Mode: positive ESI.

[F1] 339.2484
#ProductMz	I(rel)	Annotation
339.2519	100	C18H36NaO4+ (precursor)
322.2603	7
321.2585	16
180.1019	15
159.1168	6	C12H15+
135.1166	7	C10H15+
133.1010	6
121.1010	8
109.1012	6	C8H13+
107.0855	7	C8H11+
95.0854	10	C7H11+
93.0696	5	C7H9+
81.0701	11	C6H9+
69.0702	5	C5H9+
Assignment: Tentative composition C18H36NaO4+. This ion alone may not settle the call. Confidence 0.64. tR 4.5 min.

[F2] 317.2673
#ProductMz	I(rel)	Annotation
263.2368	17	C18H31O+ (loss of 3 H2O)
249.1846	19
245.2265	17	C18H29+ (loss of H8O4)
181.1053	15
180.1019	100
135.1167	17	C10H15+
121.1012	25
111.1168	18	C8H15+
109.1012	19	C8H13+
97.1012	37	C7H13+
95.0855	26	C7H11+
83.0857	39	C6H11+
81.0701	25	C6H9+
69.0702	30	C5H9+
Assignment: Composition C18H37O4+; not identified further. Confidence 1.00. tR 4.5 min.

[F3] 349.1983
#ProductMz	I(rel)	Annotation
349.1989	100	C20H29O5+ (precursor)
223.0941	32
221.1148	18
173.1176	15	C9H17O3+
155.1066	7	C9H15O2+
149.1324	5	C11H17+
121.1012	5
109.1011	7	C8H13+
107.0855	6	C8H11+
95.0856	8	C7H11+
93.0700	6	C7H9+
81.0701	8	C6H9+
72.0810	8
67.0546	5	C5H7+
Assignment: Likely formula C20H28O5 ([M+H]+, ion C20H29O5+). This scan alone may not settle the call. Confidence 0.70. tR 4.5 min.

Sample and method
Organism: Mus musculus
Mass spectrometer: Q Exactive
Preparation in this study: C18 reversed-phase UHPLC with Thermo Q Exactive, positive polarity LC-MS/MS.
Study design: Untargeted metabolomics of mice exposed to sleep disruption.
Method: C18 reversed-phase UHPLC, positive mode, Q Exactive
Strain: C57BL/6N
Treatment: sleep disruption (group not specified)
Dataset: ONR MouseStudy
